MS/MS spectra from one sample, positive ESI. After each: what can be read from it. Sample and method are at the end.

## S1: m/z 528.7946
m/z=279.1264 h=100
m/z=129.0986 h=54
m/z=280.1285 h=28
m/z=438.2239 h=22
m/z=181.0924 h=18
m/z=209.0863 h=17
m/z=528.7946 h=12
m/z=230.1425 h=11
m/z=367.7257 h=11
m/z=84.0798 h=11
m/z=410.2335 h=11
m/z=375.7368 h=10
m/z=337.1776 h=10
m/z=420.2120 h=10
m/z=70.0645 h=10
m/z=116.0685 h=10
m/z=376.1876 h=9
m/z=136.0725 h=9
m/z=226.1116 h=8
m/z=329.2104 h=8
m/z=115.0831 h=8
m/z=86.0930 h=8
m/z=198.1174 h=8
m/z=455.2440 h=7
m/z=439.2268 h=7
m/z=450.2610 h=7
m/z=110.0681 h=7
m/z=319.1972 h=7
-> Low-mass fragments fit 84.0798 C5H10N+, 70.0645 C4H8N+. No formula scored well. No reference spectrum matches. Retention time: 219 s.

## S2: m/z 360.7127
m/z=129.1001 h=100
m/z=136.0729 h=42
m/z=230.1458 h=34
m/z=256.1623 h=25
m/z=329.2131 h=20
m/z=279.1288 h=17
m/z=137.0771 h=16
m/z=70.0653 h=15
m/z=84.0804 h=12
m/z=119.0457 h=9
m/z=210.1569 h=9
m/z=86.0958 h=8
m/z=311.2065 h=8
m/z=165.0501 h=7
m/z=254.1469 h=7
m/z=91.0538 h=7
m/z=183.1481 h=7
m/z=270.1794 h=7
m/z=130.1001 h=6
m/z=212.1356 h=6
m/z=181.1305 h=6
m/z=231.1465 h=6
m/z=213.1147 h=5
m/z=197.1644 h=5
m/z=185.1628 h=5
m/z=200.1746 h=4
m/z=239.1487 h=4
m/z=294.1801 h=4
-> Low-mass fragments fit 91.0538 C7H7+, 86.0958 C5H12N+, 84.0804 C5H10N+, 70.0653 C4H8N+. Commonly read as 70.0653 (proline immonium), though other structures fit. No formula scored well. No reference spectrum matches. Retention time: 208 s.

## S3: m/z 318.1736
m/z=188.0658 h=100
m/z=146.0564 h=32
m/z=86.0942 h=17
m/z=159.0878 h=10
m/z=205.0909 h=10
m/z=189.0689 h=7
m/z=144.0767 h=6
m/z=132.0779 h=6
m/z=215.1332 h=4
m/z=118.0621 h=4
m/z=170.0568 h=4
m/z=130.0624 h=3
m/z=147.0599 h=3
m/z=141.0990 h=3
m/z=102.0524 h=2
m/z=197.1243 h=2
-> Candidate ion formulas, none certain: C15H28NO4S+ (score 0.19, explains 66%). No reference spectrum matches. Retention time: 217 s.

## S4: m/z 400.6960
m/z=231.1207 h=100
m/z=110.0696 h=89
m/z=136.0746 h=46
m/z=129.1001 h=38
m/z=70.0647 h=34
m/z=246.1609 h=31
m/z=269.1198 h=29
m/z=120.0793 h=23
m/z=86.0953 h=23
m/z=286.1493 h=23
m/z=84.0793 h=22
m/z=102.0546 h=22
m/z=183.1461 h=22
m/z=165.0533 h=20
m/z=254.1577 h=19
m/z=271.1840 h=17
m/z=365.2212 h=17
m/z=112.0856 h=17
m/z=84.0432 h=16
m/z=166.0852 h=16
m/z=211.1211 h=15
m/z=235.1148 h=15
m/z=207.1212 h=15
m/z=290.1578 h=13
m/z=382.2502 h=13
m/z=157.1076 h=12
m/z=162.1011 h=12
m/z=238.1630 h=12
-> Low-mass fragments fit 157.1076 C6H13N4O+, 102.0546 C4H8NO2+, 86.0953 C5H12N+, 70.0647 C4H8N+. Commonly read as 86.0953 (leucine or isoleucine immonium), 70.0647 (proline immonium), though other structures fit. No formula scored well. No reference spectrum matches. Retention time: 204 s.

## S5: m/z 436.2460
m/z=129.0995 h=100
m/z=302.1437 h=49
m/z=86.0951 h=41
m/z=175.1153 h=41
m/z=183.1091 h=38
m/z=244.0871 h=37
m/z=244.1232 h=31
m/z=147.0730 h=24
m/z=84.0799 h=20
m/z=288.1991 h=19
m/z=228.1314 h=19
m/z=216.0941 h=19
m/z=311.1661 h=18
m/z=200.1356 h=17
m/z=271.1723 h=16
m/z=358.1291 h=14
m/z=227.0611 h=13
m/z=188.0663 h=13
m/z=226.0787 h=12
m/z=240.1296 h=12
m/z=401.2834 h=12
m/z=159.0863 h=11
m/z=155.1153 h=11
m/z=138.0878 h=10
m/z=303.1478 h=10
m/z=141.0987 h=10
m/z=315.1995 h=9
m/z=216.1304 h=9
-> Low-mass fragments fit 84.0799 C5H10N+. Commonly read as 84.0799 (lysine or pipecolate immonium), though other structures fit. No formula scored well. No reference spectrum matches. Retention time: 211 s.

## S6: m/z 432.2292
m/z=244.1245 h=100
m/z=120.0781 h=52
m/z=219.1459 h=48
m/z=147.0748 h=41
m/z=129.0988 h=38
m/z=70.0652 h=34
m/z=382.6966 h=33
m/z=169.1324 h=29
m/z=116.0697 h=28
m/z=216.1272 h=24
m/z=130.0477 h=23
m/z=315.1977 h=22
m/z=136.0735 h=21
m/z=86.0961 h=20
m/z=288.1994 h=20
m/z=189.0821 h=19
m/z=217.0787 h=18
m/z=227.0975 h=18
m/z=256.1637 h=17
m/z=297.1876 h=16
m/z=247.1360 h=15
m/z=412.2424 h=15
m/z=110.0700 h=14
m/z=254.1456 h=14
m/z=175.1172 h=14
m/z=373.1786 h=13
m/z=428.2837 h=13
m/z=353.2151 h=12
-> Low-mass fragments fit 116.0697 C5H10NO2+, 86.0961 C5H12N+, 70.0652 C4H8N+. Commonly read as 86.0961 (leucine or isoleucine immonium), 70.0652 (proline immonium), though other structures fit. No formula scored well. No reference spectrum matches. Retention time: 206 s.

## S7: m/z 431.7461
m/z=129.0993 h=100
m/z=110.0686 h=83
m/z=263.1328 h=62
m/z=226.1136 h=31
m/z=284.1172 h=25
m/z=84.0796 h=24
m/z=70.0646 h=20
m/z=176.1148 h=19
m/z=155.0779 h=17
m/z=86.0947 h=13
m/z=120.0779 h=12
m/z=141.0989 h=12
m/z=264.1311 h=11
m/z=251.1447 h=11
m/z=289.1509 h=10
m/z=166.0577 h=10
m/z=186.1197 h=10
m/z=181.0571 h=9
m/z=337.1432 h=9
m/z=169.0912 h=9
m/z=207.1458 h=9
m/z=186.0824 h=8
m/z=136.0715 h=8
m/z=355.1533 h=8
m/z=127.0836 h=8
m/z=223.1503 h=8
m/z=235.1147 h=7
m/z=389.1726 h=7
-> Low-mass fragments fit 84.0796 C5H10N+, 70.0646 C4H8N+. Commonly read as 84.0796 (lysine or pipecolate immonium), 70.0646 (proline immonium), though other structures fit. No formula scored well. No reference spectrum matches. Retention time: 215 s.

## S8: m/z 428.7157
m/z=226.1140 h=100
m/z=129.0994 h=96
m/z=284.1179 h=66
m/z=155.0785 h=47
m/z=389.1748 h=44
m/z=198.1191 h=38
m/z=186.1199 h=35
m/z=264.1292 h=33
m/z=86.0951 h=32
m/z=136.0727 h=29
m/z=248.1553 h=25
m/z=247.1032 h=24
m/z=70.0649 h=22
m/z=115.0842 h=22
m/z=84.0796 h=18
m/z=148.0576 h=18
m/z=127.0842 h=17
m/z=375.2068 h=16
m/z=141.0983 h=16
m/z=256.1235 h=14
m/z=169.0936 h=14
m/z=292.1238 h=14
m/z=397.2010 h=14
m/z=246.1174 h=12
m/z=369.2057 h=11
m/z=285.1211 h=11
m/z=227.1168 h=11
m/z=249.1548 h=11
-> Low-mass fragments fit 84.0796 C5H10N+, 70.0649 C4H8N+. Commonly read as 84.0796 (lysine or pipecolate immonium), 70.0649 (proline immonium), though other structures fit. No formula scored well. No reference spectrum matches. Retention time: 214 s.

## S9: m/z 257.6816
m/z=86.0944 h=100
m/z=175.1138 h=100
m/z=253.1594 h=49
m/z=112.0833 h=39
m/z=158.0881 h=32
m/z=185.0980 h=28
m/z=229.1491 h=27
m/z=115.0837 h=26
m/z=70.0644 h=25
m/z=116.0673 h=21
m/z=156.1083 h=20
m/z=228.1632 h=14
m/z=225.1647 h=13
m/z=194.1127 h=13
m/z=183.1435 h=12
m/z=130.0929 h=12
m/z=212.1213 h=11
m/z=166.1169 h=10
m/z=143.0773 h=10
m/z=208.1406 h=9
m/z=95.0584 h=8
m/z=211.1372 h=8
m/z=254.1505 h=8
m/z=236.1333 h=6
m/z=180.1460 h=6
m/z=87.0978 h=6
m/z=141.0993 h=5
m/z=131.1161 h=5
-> No formula scored well. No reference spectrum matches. Retention time: 223 s.

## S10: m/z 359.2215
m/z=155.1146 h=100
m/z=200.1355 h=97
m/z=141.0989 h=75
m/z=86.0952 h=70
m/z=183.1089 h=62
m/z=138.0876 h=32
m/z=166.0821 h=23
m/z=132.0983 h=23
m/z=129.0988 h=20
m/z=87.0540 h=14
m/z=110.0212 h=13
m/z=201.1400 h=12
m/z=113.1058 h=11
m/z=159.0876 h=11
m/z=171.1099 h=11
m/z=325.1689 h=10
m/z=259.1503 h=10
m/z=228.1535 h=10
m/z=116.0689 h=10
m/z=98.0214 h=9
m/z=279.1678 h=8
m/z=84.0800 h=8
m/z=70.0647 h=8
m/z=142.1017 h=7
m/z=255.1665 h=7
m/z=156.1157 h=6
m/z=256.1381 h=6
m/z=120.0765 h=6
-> Low-mass fragments fit 86.0952 C5H12N+, 84.0800 C5H10N+, 70.0647 C4H8N+. Commonly read as 86.0952 (leucine or isoleucine immonium), though other structures fit. No formula scored well. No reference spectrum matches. Retention time: 213 s.

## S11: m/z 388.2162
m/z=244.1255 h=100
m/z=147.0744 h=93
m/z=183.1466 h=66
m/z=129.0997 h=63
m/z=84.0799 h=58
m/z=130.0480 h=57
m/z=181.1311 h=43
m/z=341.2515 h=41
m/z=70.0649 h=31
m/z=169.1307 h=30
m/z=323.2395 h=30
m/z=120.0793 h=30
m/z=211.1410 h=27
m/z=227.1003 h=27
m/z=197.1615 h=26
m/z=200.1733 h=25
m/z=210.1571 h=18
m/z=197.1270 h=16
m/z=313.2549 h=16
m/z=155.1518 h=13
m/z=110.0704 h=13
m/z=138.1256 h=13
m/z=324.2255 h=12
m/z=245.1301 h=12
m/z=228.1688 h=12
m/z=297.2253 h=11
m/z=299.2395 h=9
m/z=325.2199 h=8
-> Low-mass fragments fit 84.0799 C5H10N+, 70.0649 C4H8N+. Commonly read as 84.0799 (lysine or pipecolate immonium), 70.0649 (proline immonium), though other structures fit. No formula scored well. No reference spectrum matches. Retention time: 204 s.

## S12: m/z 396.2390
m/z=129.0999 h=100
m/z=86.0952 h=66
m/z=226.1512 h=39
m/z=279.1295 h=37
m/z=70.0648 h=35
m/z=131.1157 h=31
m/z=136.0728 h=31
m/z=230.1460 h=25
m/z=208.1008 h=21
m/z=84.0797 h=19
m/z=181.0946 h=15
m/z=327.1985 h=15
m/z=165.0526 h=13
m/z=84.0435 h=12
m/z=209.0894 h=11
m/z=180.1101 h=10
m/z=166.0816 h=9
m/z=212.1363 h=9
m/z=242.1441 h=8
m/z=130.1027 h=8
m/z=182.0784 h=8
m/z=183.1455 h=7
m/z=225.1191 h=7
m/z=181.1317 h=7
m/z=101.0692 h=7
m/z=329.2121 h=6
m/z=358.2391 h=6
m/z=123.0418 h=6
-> Low-mass fragments fit 84.0797 C5H10N+, 70.0648 C4H8N+. Commonly read as 84.0797 (lysine or pipecolate immonium), 70.0648 (proline immonium), though other structures fit. No formula scored well. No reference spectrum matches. Retention time: 207 s.

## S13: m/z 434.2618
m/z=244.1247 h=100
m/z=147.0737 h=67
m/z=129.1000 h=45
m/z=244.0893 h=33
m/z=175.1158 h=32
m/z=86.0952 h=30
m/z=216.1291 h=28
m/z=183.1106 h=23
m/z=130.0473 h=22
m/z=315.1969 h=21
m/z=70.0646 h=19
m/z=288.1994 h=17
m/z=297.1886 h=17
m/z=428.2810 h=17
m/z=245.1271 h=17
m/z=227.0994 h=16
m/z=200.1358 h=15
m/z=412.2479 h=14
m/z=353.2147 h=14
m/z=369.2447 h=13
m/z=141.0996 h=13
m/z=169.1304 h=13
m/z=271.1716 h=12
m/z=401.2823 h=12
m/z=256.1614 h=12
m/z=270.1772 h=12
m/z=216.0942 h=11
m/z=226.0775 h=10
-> Low-mass fragments fit 70.0646 C4H8N+. Commonly read as 70.0646 (proline immonium), though other structures fit. No formula scored well. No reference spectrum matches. Retention time: 209 s.

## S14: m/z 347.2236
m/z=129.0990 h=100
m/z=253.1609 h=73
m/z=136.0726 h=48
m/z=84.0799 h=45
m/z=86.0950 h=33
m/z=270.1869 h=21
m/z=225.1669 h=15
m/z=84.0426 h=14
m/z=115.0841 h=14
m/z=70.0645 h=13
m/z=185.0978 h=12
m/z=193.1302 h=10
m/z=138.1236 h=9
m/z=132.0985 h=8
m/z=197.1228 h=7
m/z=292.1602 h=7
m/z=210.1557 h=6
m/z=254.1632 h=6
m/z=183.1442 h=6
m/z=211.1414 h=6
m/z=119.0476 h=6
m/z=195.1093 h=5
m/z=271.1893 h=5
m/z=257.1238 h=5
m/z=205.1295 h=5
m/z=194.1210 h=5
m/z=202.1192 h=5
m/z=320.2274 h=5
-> Low-mass fragments fit 84.0799 C5H10N+, 70.0645 C4H8N+. Commonly read as 84.0799 (lysine or pipecolate immonium), though other structures fit. No formula scored well. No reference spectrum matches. Retention time: 214 s.

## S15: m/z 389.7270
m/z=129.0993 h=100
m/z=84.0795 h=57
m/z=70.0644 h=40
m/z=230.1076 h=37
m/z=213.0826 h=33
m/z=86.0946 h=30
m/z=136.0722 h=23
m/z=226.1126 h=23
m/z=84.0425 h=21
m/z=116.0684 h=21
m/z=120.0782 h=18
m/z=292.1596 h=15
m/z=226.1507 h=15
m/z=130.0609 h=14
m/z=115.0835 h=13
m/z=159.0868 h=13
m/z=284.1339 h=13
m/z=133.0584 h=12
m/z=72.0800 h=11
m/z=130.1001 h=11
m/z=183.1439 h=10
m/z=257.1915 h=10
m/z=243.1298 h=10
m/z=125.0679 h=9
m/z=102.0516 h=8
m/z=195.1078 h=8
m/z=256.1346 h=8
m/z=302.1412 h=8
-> Low-mass fragments fit 72.0800 C4H10N+, 70.0644 C4H8N+. Commonly read as 70.0644 (proline immonium), though other structures fit. No formula scored well. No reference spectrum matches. Retention time: 225 s.

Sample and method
Source given for the study: food metagenome
Mass spectrometer: maXis
Method: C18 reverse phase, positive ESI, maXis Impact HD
Extract: ethanol-water
Material: food
Project: GFOP - Food - Plate1-26;28
